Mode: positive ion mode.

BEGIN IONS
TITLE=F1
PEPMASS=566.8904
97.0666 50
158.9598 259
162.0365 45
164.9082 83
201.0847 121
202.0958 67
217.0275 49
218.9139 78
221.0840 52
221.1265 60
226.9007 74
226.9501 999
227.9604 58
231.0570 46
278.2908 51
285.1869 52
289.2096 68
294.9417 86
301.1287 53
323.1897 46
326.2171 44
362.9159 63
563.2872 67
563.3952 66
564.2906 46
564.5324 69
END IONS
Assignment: Reads as inorganic or metal-containing ion. This scan alone may not settle the call. tR 560 s.

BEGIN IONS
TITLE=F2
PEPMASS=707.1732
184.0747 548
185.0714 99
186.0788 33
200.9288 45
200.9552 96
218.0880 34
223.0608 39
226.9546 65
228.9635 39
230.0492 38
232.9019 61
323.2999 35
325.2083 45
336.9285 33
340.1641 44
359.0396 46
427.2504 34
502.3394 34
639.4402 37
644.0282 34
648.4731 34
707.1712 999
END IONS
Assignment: Reads as siloxane background ion. This scan alone may not settle the call. tR 517 s.

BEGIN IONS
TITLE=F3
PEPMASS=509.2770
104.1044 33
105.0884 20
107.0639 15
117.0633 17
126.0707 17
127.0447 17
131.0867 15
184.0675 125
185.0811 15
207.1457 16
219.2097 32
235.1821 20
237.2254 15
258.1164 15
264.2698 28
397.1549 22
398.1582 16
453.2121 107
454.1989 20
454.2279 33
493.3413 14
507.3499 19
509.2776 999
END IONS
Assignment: Tentative composition C29H43NaO4P+. This ion alone may not settle the call. tR 427 s.

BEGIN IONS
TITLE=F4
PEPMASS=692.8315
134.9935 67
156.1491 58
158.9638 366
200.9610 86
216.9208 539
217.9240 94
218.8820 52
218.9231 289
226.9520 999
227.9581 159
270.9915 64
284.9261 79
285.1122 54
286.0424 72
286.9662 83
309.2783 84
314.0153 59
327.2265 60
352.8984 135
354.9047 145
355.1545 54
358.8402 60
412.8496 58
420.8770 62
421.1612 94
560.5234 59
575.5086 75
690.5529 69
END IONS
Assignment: Reads as inorganic or metal-containing ion. This scan alone may not settle the call. tR 588 s.

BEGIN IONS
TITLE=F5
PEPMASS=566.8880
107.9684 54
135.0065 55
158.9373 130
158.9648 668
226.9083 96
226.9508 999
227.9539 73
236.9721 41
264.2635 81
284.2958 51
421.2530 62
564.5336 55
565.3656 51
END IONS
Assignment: Reads as salt cluster ion (C8H8O16Na9+). tR 587 s.

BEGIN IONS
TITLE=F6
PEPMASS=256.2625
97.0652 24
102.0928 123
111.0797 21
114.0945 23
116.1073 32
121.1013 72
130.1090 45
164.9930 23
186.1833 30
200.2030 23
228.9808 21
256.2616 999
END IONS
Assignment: Tentative composition C16H34NO+. tR 423 s.
Annotated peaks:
  97.0652 C6H9O+
  102.0928 C5H12NO+
  111.0797 C7H11O+
  116.1073 C6H14NO+
  121.1013 C9H13+
  186.1833 C11H24NO+ (loss of C5H10)
  200.2030 C12H26NO+ (loss of C4H8)
  256.2616 precursor
Ranked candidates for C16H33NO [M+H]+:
  N-(9-methyldecyl)pentanamide, CCCCC(=O)NCCCCCCCCC(C)C: 16%
  N,N-dimethyltetradecanamide, CCCCCCCCCCCCCC(=O)N(C)C: 5%
  something else: 79%

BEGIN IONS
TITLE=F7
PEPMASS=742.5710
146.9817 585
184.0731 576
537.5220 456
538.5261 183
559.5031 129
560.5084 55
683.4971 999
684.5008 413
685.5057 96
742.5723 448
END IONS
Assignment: Probably PC O-34:3, C42H80NO7P, as [M+H]+. tR 482 s.
Annotated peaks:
  184.0731 C5H15NO4P+
  683.4971 C39H72O7P+ (loss of C3H9N)
  742.5723 precursor

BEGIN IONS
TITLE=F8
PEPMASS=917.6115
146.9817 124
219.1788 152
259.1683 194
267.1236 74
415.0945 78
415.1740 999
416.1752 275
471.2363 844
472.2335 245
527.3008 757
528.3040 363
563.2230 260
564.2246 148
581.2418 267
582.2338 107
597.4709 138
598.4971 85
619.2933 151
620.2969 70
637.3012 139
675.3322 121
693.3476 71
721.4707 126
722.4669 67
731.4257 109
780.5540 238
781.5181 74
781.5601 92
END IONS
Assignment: Tentatively CC(C)(C)c1cc(CCC(=O)OCC(CO)(COC(=O)CCc2cc(C(C)(C)C)c(O)c(C(C)(C)C)c2)COC(=O)CCc2cc(C(C)(C)C)c(O)c(C(C)(C)C)c2)cc(C(C)(C)C)c1O (C56H84O10, [M+H]+). This scan alone may not settle the call. tR 518 s.
Annotated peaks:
  259.1683 C17H23O2+
  267.1236 C14H19O5+
  415.0945 C28H15O4+
  527.3008 C31H43O7+
  563.2230 C32H35O9+
  581.2418 C32H37O10+
  619.2933 C36H43O9+
  637.3012 C36H45O10+
  721.4707 C44H65O8+
  781.5181 C47H73O9+
Ranked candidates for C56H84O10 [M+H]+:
  CC(C)(C)c1cc(CCC(=O)OCC(CO)(COC(=O)CCc2cc(C(C)(C)C)c(O)c(C(C)(C)C)c2)COC(=O)CCc2cc(C(C)(C)C)c(O)c(C(C)(C)C)c2)cc(C(C)(C)C)c1O: 67%
  something else: 33%

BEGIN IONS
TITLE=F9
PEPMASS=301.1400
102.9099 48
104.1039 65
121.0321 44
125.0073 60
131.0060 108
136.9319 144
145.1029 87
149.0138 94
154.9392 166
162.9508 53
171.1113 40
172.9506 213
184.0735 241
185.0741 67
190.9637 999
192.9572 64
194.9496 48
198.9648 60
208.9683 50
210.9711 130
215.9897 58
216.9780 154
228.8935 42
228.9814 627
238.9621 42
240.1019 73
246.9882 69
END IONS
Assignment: Tentative composition C16H22NaO4+. This ion alone may not settle the call. Much of the strong signal is not assigned to this ion. tR 383 s.

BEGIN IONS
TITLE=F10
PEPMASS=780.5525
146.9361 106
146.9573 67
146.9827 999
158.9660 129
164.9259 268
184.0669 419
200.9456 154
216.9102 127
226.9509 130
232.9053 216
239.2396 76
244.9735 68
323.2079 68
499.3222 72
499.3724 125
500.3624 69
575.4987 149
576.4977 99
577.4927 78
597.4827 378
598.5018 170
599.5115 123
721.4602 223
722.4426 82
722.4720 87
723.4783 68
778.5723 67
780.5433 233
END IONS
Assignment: Ion C44H79NO8P+, likely [M+H]+ of C44H78NO8P; structure open. Likely class: Glycerophospholipids. This scan alone may not settle the call. tR 559 s.
Annotated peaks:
  146.9827 C4H4O4P+
  239.2396 C16H31O+
  576.4977 C36H66NO4+
  722.4720 C40H69NO8P+ (loss of C4H10)

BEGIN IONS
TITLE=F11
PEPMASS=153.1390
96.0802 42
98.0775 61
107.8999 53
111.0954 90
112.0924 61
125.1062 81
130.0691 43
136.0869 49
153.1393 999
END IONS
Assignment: Ion formula C9H17N2+; adduct and structure open. tR 547 s.

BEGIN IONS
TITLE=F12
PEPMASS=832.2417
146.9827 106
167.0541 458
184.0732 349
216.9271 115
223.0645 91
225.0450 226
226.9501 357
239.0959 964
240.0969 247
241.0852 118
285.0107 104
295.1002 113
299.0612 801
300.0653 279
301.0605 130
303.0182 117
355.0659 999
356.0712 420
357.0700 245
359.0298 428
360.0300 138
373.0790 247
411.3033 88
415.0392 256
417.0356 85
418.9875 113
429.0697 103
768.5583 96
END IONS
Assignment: Reads as siloxane background ion. tR 539 s.

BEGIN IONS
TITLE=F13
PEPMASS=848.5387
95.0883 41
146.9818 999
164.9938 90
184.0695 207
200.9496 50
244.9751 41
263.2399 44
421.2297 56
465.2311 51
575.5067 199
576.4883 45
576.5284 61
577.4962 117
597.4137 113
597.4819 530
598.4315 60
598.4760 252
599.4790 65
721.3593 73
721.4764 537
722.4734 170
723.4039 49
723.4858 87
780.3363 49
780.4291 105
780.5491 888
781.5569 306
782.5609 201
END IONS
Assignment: Tentative composition C45H80NNaO10P+. This ion alone may not settle the call. tR 506 s.
Annotated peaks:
  146.9818 C2H5NaO4P+
  263.2399 C18H31O+

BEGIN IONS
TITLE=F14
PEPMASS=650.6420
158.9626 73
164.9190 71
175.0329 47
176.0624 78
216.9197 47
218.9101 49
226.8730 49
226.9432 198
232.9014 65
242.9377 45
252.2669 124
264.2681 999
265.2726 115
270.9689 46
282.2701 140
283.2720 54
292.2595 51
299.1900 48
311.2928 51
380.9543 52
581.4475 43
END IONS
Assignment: Probably Cer 42:1;O2, C42H83NO3, as [M+H]+. tR 585 s.
Annotated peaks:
  252.2669 C17H34N+
  264.2681 C18H34N+
  311.2928 C20H39O2+

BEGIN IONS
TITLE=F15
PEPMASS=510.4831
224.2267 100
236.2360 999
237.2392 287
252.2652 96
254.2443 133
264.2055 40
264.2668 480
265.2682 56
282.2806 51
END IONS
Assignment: Tentatively the lipid Cer 32:1;O2 (C32H63NO3, [M+H]+). tR 538 s.
Annotated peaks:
  236.2360 C16H30N+
  264.2668 C18H34N+
  282.2806 C18H36NO+

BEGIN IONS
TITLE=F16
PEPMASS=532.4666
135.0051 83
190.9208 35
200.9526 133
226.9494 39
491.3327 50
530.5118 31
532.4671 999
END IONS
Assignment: Tentative composition C34H62NO3+. This scan alone may not settle the call. tR 536 s.

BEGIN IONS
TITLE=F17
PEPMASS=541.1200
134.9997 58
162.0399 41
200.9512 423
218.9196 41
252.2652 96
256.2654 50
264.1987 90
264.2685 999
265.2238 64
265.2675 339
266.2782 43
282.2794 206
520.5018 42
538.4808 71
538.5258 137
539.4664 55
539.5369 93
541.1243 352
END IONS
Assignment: Reads as siloxane background ion. This scan alone may not settle the call. tR 562 s.

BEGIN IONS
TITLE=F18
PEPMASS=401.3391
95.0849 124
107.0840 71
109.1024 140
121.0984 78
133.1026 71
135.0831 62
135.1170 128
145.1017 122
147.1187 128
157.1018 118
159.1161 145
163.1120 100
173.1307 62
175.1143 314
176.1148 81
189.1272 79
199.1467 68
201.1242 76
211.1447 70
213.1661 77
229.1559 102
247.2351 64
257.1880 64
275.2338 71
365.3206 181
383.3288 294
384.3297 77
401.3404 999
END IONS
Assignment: Ion formula C27H45O2+; adduct and structure open. Likely class: Steroids and steroid derivatives. tR 483 s.
Annotated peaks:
  95.0849 C7H11+
  107.0840 C8H11+
  109.1024 C8H13+
  133.1026 C10H13+
  135.1170 C10H15+
  145.1017 C11H13+
  147.1187 C11H15+
  157.1018 C12H13+
  159.1161 C12H15+
  163.1120 C11H15O+
  173.1307 C13H17+
  189.1272 C13H17O+
  199.1467 C15H19+
  213.1661 C16H21+
  257.1880 C18H25O+
  275.2338 C19H31O+
  365.3206 C27H41+ (loss of 2 H2O)
  383.3288 C27H43O+ (loss of H2O)
  401.3404 precursor

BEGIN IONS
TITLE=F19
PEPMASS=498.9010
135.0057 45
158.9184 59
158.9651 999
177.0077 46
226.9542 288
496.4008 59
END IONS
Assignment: Reads as inorganic or metal-containing ion. This scan alone may not settle the call. tR 586 s.

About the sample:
Source given for the study: animalia
Mass spectrometer: maXis
Preparation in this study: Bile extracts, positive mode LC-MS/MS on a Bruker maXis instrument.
Method: positive mode LC-MS/MS, maXis
Material: bile
Project: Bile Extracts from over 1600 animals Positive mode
Keywords: Bile Acids, Animals, Bile Salts
